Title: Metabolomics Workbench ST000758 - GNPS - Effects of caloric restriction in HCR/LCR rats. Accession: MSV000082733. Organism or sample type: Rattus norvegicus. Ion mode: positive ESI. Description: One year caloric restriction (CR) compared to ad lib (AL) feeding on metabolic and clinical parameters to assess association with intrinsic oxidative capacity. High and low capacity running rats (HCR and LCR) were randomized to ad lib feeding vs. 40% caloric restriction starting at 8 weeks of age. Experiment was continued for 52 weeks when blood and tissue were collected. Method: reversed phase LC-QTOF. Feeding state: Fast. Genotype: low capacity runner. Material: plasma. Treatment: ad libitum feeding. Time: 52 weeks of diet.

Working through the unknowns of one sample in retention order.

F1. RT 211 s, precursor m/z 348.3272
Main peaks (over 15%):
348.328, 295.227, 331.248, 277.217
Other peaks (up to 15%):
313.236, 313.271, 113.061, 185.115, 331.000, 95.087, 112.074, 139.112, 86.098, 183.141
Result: Best ion formula, uncertain: C23H42NO+. Much of the strong signal is not assigned to this ion.

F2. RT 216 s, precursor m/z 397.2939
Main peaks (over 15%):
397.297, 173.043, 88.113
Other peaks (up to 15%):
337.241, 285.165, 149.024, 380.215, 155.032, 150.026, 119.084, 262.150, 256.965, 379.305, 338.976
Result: Low-mass fragments fit 88.113 C5H14N+.

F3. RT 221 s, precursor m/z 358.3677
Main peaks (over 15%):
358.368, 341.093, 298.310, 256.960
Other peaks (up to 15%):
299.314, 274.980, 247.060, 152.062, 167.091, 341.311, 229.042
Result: The ion is C22H48NO2+. This scan alone may not settle the call.

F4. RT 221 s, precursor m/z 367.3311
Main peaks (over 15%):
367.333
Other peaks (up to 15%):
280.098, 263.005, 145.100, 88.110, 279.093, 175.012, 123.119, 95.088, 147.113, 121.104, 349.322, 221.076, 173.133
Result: Best ion formula, uncertain: C22H43N2O2+. The call may need more than this one scan.

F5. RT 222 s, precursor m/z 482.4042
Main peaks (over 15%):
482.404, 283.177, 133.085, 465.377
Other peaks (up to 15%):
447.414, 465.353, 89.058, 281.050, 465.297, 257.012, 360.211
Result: C25H56NO7+; most likely C25H52O7 as [M+NH4]+. No structure assigned. Likely class: Organooxygen compounds. (p = 0.89).
Assigned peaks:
- 482.404 C25H56NO7+ (precursor)
- 465.377 C25H53O7+ (NH3 lost)
- 283.177 C12H27O7+
Chance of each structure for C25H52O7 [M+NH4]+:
- CCCCCCCCCCCCCOCCOCCOCCOCCOCCOCCO (0.22)
- CCCCCCCCCCCC(C)OCCOCCOCCOCCOCCOCCO (in silico) (0.10)
- not listed (0.68)

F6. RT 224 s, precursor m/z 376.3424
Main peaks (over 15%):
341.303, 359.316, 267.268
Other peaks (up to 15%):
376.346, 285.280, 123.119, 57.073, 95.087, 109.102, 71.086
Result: The ion is C21H46NO4+. Another ion of the same compound would help confirm this.

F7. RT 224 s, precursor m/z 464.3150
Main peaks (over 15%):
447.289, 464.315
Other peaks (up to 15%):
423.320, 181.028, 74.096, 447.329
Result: Neutral losses: NH3 to 447.289. Formula candidates: C30H42NO3+, score 0.81; C22H46N3O5S+, score 0.11. Assuming C30H42NO3+: fragment formulas: 447.289 C30H39O3+, 74.096 C4H12N+.

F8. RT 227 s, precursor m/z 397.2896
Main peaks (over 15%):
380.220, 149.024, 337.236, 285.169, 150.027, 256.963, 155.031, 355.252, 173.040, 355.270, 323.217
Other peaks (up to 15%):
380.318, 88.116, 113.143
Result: No annotation.

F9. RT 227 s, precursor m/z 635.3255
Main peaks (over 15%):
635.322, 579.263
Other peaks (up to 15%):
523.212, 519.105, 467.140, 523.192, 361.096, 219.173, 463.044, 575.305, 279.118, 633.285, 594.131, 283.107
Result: Neutral losses: C4H8 to 579.263, C2H4O2 to 575.305.

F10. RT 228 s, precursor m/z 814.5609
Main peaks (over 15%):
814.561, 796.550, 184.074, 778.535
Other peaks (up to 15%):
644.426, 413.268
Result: Best ion formula, uncertain: C44H81NO10P+. Likely class: Glycerophospholipids. (p = 0.83).
Assigned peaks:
- 814.561 C44H81NO10P+ (precursor)
- 796.550 C44H79NO9P+ (H2O lost)
- 778.535 C44H77NO8P+ (2 H2O lost)
- 644.426 C34H63NO8P+
- 184.074 C5H15NO4P+

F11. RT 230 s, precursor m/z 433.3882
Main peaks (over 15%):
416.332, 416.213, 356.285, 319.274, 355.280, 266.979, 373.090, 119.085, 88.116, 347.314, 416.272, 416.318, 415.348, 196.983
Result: Unknown.

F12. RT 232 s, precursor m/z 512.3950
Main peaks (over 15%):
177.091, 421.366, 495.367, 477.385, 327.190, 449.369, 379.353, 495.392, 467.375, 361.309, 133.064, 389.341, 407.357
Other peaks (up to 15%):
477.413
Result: Neutral losses: CH3NO to 467.375. Formula candidates: C29H54NO6+, score 0.78. Top candidate: [M+NH4]+ of C29H50O6. Assuming C29H54NO6+: peaks explained: 495.367 C29H51O6+, 467.375 C28H51O5+, 421.366 C27H49O3+, 389.341 C26H45O2+, 361.309 C24H41O2+, 177.091 C11H13O2+, 133.064 C9H9O+.

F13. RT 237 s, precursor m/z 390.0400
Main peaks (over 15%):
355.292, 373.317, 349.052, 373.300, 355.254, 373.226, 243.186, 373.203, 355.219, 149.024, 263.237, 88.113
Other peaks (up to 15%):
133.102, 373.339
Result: Low-mass fragments fit 133.102 C10H13+, 88.113 C5H14N+.

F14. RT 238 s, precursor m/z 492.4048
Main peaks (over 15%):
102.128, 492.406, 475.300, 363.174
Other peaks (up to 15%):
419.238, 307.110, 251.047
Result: Low-mass fragments fit 102.128 C6H16N+. Formula candidates: C30H54NO4+, score 0.19.

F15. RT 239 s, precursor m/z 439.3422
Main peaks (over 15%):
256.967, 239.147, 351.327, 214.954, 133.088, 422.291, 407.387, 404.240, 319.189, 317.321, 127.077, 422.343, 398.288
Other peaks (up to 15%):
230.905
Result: The ion is C26H47O5+. Another ion of the same compound would help confirm this. Much of the strong signal is not assigned to this ion.

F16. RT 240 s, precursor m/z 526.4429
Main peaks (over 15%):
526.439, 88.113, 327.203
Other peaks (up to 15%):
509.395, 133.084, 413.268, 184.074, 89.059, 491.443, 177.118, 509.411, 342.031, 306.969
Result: Low-mass fragments fit 89.059 C4H9O2+, 88.113 C5H14N+. Formula candidates: C31H60NO5+, score 0.11.

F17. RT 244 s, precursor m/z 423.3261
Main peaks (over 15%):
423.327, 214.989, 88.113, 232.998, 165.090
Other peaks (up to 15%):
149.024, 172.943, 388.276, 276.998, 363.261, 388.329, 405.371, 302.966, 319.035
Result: Low-mass fragments fit 88.113 C5H14N+.

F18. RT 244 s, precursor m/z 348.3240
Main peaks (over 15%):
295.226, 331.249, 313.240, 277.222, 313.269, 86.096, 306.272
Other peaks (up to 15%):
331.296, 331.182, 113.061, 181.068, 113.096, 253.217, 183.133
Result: Low-mass fragments fit 86.096 C5H12N+. Often a marker: 86.096 (leucine or isoleucine immonium); isomers are possible.

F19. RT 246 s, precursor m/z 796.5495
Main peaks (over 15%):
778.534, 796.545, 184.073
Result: C44H79NO9P+; most likely C44H78NO9P as [M+H]+. No structure assigned. (p = 0.76).
Assigned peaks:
- 796.545 C44H79NO9P+ (precursor)
- 778.534 C44H77NO8P+ (H2O lost)
- 184.073 C5H15NO4P+

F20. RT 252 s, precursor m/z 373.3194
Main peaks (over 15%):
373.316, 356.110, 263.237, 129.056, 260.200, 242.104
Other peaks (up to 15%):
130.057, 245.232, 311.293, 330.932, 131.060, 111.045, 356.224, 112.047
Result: Low-mass fragments fit 111.045 C6H7O2+.

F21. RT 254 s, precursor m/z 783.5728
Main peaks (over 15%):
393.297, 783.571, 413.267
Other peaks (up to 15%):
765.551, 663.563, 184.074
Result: C46H80NaO8+; most likely C46H80O8 as [M+Na]+. No structure assigned. (p = 0.82).
Assigned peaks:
- 783.571 C46H80NaO8+ (precursor)
- 393.297 C22H42NaO4+

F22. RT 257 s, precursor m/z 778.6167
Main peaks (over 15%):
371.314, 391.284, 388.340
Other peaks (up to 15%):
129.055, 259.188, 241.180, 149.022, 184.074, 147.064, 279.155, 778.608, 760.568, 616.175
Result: Best ion formula, uncertain: C46H84NO8+. Another ion of the same compound would help confirm this. (p = 0.81).
Assigned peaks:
- 391.284 C24H39O4+
- 388.340 C22H46NO4+
- 371.314 C22H43O4+
- 241.180 C14H25O3+
- 129.055 C6H9O3+

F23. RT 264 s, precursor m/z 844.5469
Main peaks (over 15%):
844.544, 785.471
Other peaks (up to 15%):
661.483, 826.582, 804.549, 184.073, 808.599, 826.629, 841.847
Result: Likely the lipid PC 38:6;O (C46H80NO9P, [M+Na]+). (p = 0.77).
Assigned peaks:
- 844.544 C46H80NNaO9P+ (precursor)
- 785.471 C43H71NaO9P+ (C3H9N lost)

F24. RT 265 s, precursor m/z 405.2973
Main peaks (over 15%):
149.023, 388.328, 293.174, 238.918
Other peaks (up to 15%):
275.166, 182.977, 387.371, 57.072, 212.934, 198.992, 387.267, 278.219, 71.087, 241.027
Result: C25H41O4+; most likely C25H40O4 as [M+H]+. No structure assigned. (p = 0.76).
Assigned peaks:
- 293.174 C17H25O4+
- 275.166 C17H23O3+
- 149.023 C8H5O3+
Chance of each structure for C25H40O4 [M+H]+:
- CCCCCCCCCOC(=O)c1ccccc1C(=O)OC(C)CCCC(C)C (0.07)
- CC(C)CCCCCCOC(=O)c1ccccc1C(=O)OCCCCCC(C)C (0.05)
- 2-(15-methylhexadecoxycarbonyl)benzoic acid, CC(C)CCCCCCCCCCCCCCOC(=O)c1ccccc1C(=O)O (0.05)
- 2-heptadecoxycarbonylbenzoic acid, CCCCCCCCCCCCCCCCCOC(=O)c1ccccc1C(=O)O (0.05)
- 2-(14-methylhexadecoxycarbonyl)benzoic acid, CCC(C)CCCCCCCCCCCCCOC(=O)c1ccccc1C(=O)O (0.04)
- not listed (0.74)

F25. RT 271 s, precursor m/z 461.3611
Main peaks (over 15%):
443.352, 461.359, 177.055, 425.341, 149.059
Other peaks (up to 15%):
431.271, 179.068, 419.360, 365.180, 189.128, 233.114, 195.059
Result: Neutral losses: H2O to 443.352, 2 H2O to 425.341. Formula candidates: C27H50NaO4+, score 0.09.

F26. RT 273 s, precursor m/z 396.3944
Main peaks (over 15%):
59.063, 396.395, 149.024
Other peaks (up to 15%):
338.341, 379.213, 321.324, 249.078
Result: Best ion formula, uncertain: C24H50N3O+. Another ion of the same compound would help confirm this. Much of the strong signal is not assigned to this ion.

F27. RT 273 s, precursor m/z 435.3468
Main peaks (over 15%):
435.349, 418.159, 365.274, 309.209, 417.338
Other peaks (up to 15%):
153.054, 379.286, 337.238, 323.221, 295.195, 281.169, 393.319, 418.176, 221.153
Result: Best ion formula, uncertain: C27H47O4+. This scan alone may not settle the call.

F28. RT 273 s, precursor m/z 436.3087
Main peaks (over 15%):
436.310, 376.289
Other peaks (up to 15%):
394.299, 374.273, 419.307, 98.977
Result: Neutral losses: C2H2O to 394.299, C2H4O2 to 376.289. Formula candidates: C22H46NO5S+, score 0.40.

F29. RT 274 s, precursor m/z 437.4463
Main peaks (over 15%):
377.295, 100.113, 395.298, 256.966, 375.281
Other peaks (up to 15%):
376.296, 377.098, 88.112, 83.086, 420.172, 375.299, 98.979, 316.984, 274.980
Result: C28H57N2O+; most likely C28H56N2O as [M+H]+. No structure assigned.
